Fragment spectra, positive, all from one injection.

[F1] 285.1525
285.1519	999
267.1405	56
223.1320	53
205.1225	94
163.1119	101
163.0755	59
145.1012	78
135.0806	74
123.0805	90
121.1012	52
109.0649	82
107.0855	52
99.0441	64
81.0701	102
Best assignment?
Formula candidates: C15H25O3S+ (91% of fragment height). Under C15H25O3S+: fragments: 223.1320 C13H19O3+, 205.1225 C13H17O2+, 163.1119 C11H15O+, 163.0755 C10H11O2+, 145.1012 C11H13+, 135.0806 C9H11O+, 109.0649 C7H9O+, 107.0855 C8H11+, 99.0441 C5H7O2+, 81.0701 C6H9+. tR 0.7 min.

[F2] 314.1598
299.1144	22
281.1381	22
281.1027	29
263.1501	48
183.1014	24
175.0966	239	C8H15O4+ (C7H9NO2 lost)
157.0864	30
131.0704	73	C6H11O3+ (C9H13NO3 lost)
99.0441	40
89.0598	40
87.0442	999	C4H7O2+
Annotation?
Ion formula probably C15H24NO6+. tR 2.5 min.
Chance of each structure for C15H20O6 [M+NH4]+: 0.32 2-[2-[2-(4-formylphenoxy)ethoxy]ethoxy]ethyl acetate, CC(=O)OCCOCCOCCOc1ccc(C=O)cc1 | 0.05 2-[2-(2-acetyloxyethoxy)ethoxy]ethyl benzoate, CC(=O)OCCOCCOCCOC(=O)c1ccccc1 | 0.63 other

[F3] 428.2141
393.1189	138
340.1505	283	C15H22N3O6+ (C3H8N2O lost)
339.1664	417	C15H23N4O5+ (C3H7NO2 lost)
225.1237	438	C11H17N2O3+
204.0980	345	C7H14N3O4+
197.1286	999	C10H17N2O2+
187.0715	346	C7H11N2O4+
170.0449	332	C7H8NO4+
141.0659	115	C6H9N2O2+
124.0395	165	C6H6NO2+
88.0394	139	C3H6NO2+
87.0554	479	C3H7N2O+
86.0966	470	C5H12N+
84.0445	148	C4H6NO+
Which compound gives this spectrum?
Ion C18H30N5O7+, likely [M+H]+ of C18H29N5O7; structure open. tR 3.5 min.

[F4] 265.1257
247.1348	37
233.0928	29
205.1220	32
203.1067	999	C13H15O2+ (C2H6S lost)
175.1119	56	C12H15O+ (C3H6OS lost)
161.0963	146	C11H13O+ (C4H8OS lost)
160.0885	31
147.1170	44	C11H15+ (C4H6O2S lost)
133.1012	60	C10H13+ (C5H8O2S lost)
119.0856	39
107.0855	29
105.0700	39
99.0441	45	C5H7O2+ (C10H14S lost)
93.0699	36
Which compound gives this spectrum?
Ion formula probably C15H21O2S+. tR 3.7 min.

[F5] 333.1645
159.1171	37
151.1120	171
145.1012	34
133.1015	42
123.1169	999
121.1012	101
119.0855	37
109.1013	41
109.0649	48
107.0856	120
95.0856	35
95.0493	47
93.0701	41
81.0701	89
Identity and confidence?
Small ions: 151.1120 C10H15O+, 123.1169 C9H15+, 107.0856 C8H11+, 81.0701 C6H9+. Formula candidates: C16H30O3PS+ (100% of fragment height). tR 4.6 min.

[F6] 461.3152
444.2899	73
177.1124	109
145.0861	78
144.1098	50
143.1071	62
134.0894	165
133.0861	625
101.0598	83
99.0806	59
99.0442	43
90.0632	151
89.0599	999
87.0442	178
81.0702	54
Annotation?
Ion C20H46NO10+, likely [M+NH4]+ of C20H42O10; structure open. The selected precursor is its M+1 isotope peak. tR 5.0 min.

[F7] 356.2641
339.2384	107	C16H35O7+ (NH3 lost)
339.1444	87
322.2491	88
321.1703	64
321.1338	146
303.1597	69
303.1231	69
228.1595	70
209.1652	127
147.1017	231	C7H15O3+
114.0915	999
103.0755	237	C5H11O2+
96.0809	82
89.0598	399	C4H9O2+
Which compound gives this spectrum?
Ion formula C16H38NO7+; adduct and structure open. This scan alone may not settle the call. tR 5.2 min.

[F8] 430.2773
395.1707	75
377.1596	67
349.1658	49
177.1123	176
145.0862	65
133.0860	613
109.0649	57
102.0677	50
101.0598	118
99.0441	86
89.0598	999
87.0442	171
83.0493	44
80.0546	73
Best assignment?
Small ions: 145.0862 C7H13O3+, 133.0860 C6H13O3+, 109.0649 C7H9O+, 101.0598 C5H9O2+, 99.0441 C5H7O2+, 89.0598 C4H9O2+, 87.0442 C4H7O2+. Possible markers: 133.0860 (polyethylene glycol unit), 89.0598 (polyethylene glycol unit). tR 5.7 min.

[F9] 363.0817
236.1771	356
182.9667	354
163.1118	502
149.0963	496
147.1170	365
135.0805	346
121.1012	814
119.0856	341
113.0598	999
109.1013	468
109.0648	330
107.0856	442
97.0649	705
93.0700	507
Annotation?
Small ions: 149.0963 C10H13O+, 147.1170 C11H15+, 135.0805 C9H11O+, 119.0856 C9H11+, 113.0598 C6H9O2+, 109.1013 C8H13+, 109.0648 C7H9O+, 107.0856 C8H11+, 97.0649 C6H9O+, 93.0700 C7H9+. Formula candidates: C19H20ClO3S+ (91% of fragment height). tR 7.3 min.

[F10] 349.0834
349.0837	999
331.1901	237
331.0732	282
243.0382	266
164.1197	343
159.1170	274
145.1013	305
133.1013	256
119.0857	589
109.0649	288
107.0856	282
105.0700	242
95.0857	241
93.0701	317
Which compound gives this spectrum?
Neutral losses: H2O to 331.0732. Formula candidates: C17H18O6P+ (90% of fragment height); C14H18N2NaO5S+ (95% of fragment height). If right, neutral C17H17O6P, [M+H]+. Under C17H18O6P+: main product ions: 331.0732 C17H16O5P+, 159.1170 C12H15+, 145.1013 C11H13+, 133.1013 C10H13+, 119.0857 C9H11+, 109.0649 C7H9O+, 107.0856 C8H11+, 105.0700 C8H9+, 95.0857 C7H11+, 93.0701 C7H9+. tR 7.6 min.

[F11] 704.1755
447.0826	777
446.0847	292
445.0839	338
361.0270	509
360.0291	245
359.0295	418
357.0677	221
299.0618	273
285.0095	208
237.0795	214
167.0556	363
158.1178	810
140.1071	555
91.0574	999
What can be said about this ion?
Small ions: 158.1178 C8H16NO2+, 140.1071 C8H14NO+. tR 12.7 min.

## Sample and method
Source given for the study: environmental samples
MS platform: Q Exactive
Study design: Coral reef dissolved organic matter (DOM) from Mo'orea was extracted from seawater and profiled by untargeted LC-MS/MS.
Method: Q Exactive LC-MS/MS, PPL extract
Setting: coral reef, Mo'orea
Material: seawater DOM (PPL extract)
Data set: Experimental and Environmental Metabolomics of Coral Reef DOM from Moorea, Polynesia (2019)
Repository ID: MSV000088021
